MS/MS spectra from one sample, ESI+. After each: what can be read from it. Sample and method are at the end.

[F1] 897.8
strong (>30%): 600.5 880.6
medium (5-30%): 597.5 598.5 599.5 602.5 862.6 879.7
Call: Tentative composition C57H102NO6+. The selected precursor is its M+1 isotope peak. Observed at 1383 s.

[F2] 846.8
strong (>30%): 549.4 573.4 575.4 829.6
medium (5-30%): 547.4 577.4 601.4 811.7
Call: Tentative composition C53H100NO6+. A better scan would help confirm this. Observed at 1428 s.

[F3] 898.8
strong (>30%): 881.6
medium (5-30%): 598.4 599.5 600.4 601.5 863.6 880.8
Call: Tentative composition C57H104NO6+. A better scan would help confirm this. Observed at 1388 s.

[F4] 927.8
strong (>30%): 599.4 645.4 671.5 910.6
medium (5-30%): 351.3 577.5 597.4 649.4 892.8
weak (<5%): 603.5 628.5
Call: Tentative composition C59H108NO6+. The selected precursor is its M+1 isotope peak. Observed at 1458 s.

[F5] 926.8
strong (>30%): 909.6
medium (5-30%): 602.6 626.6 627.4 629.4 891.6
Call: Tentative composition C59H108NO6+. Observed at 1449 s.

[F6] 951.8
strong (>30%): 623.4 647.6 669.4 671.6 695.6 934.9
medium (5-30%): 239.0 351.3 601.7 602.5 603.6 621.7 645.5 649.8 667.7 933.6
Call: Tentative composition C61H108NO6+. The selected precursor is its M+1 isotope peak. Observed at 1415 s.

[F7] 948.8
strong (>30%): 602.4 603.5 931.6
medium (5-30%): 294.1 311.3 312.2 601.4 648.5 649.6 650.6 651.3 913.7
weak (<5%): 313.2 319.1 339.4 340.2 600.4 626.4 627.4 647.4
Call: Tentative composition C61H106NO6+. Estimated probability 0.57. Observed at 1391 s.

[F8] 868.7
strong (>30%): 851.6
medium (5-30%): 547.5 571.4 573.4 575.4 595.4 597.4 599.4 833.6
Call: Tentative composition C55H98NO6+. Observed at 1351 s.

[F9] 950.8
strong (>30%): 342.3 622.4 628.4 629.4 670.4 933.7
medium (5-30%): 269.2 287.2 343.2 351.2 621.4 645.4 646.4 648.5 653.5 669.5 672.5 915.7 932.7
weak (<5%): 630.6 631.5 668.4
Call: Tentative composition C61H106NO6+. The selected precursor is its M+2 isotope peak. Observed at 1343 s.

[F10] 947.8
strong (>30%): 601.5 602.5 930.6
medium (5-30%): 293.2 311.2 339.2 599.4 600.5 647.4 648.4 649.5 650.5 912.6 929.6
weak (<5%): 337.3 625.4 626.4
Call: Tentative composition C61H104NO6+. The selected precursor is its M+1 isotope peak. Estimated probability 0.66. Observed at 1384 s.

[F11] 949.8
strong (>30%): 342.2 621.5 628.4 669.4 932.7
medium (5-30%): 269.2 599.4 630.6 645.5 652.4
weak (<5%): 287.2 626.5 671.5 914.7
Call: Tentative composition C61H106NO6+. The selected precursor is its M+1 isotope peak. Observed at 1339 s.

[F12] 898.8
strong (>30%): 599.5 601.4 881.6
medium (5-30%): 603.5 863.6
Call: Tentative composition C57H104NO6+. Observed at 1452 s.

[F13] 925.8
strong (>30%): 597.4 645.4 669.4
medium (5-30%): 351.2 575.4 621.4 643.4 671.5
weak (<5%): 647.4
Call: Tentative composition C59H106NO6+. The selected precursor is its M+1 isotope peak. Observed at 1402 s.

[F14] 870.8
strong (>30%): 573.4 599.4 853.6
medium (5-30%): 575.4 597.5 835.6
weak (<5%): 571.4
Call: Tentative composition C55H100NO6+. Observed at 1372 s.

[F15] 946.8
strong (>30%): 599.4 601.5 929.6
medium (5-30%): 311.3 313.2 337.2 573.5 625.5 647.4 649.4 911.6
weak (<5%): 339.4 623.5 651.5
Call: Tentative composition C61H104NO6+. Observed at 1370 s.

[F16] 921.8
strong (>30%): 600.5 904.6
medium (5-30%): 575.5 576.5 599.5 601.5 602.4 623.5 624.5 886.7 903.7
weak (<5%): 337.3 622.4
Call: Tentative composition C59H102NO6+. The selected precursor is its M+1 isotope peak. Observed at 1365 s.

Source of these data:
Source: Mus musculus
Mass spectrometer: LTQ-FT Thermo Scientific
Method: TG positive mode LC-MS, LTQ ion trap
Treatment: fed normal chow diet
Material: hepatocyte lipid droplets
Genotype: wild type
Data set: MetaboLights MTBLS26 - GNPS Lipidomic analysis of lipid droplets from murine hepatocytes reveals distinct signatures for nutritional stress.
